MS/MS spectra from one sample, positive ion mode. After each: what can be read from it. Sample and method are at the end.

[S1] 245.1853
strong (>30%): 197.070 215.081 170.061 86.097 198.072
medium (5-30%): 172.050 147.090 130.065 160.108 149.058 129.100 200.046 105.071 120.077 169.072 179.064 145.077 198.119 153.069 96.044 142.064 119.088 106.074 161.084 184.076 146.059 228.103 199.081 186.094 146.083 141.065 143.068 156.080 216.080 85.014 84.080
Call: Not annotated. It comes off at 1.6 min.

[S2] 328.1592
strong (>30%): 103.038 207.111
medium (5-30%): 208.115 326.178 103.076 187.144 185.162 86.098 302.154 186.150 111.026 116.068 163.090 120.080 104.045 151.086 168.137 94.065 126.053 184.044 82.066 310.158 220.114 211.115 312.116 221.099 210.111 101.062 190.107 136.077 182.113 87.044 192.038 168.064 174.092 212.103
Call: By mass alone: 120.080 C8H10N+, 103.038 C4H7O3+, 94.065 C6H8N+, 87.044 C4H7O2+. It comes off at 1.6 min.

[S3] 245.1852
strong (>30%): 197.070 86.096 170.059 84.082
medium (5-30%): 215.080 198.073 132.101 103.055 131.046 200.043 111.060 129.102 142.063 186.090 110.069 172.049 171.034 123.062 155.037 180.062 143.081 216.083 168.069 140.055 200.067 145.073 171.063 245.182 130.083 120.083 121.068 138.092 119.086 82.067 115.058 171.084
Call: By mass alone: 143.081 C6H11N2O2+, 129.102 C6H13N2O+, 86.096 C5H12N+. Possible markers: 86.096 (leucine or isoleucine immonium). It comes off at 1.6 min.

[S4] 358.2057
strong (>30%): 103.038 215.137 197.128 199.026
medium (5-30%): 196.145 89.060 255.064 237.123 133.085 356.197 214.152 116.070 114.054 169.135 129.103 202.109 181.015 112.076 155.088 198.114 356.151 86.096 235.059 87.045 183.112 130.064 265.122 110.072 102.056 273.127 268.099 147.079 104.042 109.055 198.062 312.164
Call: Losses from the precursor: C2H6O to 312.164. By mass alone: 133.085 C6H13O3+, 116.070 C5H10NO2+, 112.076 C6H10NO+, 103.038 C4H7O3+, 89.060 C4H9O2+, 86.096 C5H12N+. Possible markers: 133.085 (polyethylene glycol unit), 89.060 (polyethylene glycol unit), 86.096 (leucine or isoleucine immonium). It comes off at 1.6 min.

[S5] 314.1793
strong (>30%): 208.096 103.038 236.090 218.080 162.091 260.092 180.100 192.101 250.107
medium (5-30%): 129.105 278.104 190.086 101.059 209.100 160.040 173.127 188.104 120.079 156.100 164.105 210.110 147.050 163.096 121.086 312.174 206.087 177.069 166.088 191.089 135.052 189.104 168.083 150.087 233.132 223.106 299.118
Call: By mass alone: 121.086 C5H13O3+, 103.038 C4H7O3+. It comes off at 1.6 min.

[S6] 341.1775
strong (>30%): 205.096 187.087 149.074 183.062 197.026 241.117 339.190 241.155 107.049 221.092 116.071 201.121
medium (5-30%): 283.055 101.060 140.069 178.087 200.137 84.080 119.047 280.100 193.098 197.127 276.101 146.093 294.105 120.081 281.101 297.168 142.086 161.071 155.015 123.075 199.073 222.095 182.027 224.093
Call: By mass alone: 120.081 C8H10N+, 107.049 C7H7O+. Possible markers: 120.081 (phenylalanine immonium). It comes off at 1.7 min.

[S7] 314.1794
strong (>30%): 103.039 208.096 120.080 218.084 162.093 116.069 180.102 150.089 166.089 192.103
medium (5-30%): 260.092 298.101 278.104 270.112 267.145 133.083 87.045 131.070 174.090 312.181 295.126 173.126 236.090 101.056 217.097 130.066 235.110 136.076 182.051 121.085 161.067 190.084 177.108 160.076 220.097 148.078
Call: By mass alone: 136.076 C8H10NO+, 120.080 C8H10N+, 103.039 C4H7O3+. Possible markers: 136.076 (tyrosine immonium), 120.080 (phenylalanine immonium). It comes off at 1.7 min.

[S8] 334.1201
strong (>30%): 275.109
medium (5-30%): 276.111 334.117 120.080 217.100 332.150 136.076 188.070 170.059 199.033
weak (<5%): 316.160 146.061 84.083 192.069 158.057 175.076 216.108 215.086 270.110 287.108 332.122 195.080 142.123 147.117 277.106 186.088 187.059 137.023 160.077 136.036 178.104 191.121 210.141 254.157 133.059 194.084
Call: By mass alone: 136.076 C8H10NO+, 120.080 C8H10N+. It comes off at 1.7 min.

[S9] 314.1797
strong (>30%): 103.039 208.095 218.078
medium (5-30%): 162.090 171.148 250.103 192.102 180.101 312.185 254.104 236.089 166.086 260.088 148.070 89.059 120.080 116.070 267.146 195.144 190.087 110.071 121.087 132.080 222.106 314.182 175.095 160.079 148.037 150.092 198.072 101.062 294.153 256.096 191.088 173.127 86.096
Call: By mass alone: 166.086 C9H12NO2+, 120.080 C8H10N+, 103.039 C4H7O3+, 86.096 C5H12N+. Possible markers: 120.080 (phenylalanine immonium). It comes off at 1.7 min.

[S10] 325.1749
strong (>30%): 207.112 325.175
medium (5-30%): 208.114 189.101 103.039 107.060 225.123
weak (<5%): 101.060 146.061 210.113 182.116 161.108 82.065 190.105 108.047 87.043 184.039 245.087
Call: Ranked ion formulas (unconfirmed): C16H25N2O5+, score 0.56. If right, neutral C16H24N2O5, [M+H]+. If C16H25N2O5+: main product ions: 225.123 C11H17N2O3+, 207.112 C11H15N2O2+, 189.101 C11H13N2O+, 107.060 C6H7N2+, 103.039 C4H7O3+, 101.060 C5H9O2+. It comes off at 1.7 min.

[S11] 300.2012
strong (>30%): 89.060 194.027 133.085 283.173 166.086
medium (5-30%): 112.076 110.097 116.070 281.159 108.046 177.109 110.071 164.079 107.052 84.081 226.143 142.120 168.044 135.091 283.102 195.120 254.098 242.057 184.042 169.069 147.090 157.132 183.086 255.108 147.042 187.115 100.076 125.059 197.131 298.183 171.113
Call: Ion formula probably C12H30NO7+. This spectrum alone may not be enough to confirm it. It comes off at 1.8 min.

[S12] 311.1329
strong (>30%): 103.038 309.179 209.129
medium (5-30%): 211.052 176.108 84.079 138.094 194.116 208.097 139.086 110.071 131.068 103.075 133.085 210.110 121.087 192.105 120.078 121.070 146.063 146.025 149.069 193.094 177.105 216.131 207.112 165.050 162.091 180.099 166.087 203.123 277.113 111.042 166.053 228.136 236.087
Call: By mass alone: 139.086 C7H11N2O+, 110.071 C5H8N3+, 103.075 C5H11O2+, 103.038 C4H7O3+. Possible markers: 110.071 (histidine immonium). It comes off at 1.8 min.

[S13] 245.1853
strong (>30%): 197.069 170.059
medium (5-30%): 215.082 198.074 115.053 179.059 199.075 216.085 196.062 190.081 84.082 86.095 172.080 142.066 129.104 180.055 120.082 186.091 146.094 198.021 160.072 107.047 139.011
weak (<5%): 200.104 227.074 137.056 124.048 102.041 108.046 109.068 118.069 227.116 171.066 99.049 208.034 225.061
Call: Ion formula probably C12H25N2O3+. Some main peaks are unassigned, so the spectrum may be mixed. It comes off at 1.8 min.

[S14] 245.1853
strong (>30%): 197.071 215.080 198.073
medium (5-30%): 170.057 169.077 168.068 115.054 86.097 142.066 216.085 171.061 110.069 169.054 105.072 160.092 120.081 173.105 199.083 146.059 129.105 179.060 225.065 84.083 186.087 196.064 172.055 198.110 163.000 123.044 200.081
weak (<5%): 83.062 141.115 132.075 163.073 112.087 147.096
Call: No confident match or formula. It comes off at 1.8 min.

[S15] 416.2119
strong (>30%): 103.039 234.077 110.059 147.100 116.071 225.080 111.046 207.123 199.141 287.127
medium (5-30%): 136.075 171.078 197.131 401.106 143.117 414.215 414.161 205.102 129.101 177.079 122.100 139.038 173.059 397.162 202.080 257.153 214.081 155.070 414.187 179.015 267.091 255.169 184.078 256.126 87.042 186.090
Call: By mass alone: 155.070 C8H11O3+, 143.117 C7H15N2O+, 103.039 C4H7O3+. It comes off at 1.8 min.

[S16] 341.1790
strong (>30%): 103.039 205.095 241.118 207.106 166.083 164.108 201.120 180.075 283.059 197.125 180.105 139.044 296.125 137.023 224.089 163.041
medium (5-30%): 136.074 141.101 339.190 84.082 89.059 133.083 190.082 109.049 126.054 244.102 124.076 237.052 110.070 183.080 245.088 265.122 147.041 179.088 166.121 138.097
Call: By mass alone: 124.076 C7H10NO+, 103.039 C4H7O3+, 89.059 C4H9O2+. Possible markers: 89.059 (polyethylene glycol unit). It comes off at 1.9 min.

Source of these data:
Species: Homo sapiens
Mass spectrometer: maXis (Bruker Daltonics maXis series)
Preparation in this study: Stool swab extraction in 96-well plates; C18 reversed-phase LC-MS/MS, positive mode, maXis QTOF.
Dose: dilution factor 2
Material: human stool
Title: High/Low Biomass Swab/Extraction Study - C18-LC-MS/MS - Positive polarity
